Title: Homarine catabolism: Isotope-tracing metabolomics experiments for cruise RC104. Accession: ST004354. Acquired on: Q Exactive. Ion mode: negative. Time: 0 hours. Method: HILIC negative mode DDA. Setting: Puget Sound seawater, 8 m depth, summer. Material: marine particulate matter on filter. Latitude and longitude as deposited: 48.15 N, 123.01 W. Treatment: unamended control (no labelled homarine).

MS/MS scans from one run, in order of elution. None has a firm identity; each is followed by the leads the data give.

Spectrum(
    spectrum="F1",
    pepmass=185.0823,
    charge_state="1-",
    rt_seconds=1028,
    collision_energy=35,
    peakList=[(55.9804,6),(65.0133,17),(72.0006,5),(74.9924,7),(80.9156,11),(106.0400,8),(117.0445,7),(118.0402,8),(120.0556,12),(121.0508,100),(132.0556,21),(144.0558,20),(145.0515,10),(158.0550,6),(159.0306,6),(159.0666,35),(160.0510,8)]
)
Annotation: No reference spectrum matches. Ranked ion formulas (unconfirmed): C9H13O4-, score 0.46. Fragments with one fitting formula: 159.0666 C7H11O4-.

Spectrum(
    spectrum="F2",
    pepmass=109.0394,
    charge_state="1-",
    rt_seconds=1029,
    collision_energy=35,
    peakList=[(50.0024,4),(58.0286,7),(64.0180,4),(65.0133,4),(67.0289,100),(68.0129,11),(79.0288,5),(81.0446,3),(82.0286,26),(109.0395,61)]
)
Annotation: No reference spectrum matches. No formula scored well. Neutral losses: HCN to 82.0286, C2H2O to 67.0289.

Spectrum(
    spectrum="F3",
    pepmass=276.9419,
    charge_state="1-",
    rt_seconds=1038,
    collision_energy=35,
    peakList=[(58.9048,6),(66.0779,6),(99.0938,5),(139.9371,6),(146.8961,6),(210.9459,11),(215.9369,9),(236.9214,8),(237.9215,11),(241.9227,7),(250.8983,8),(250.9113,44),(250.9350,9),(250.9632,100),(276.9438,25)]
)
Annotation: Likely inorganic or metal-containing ion.
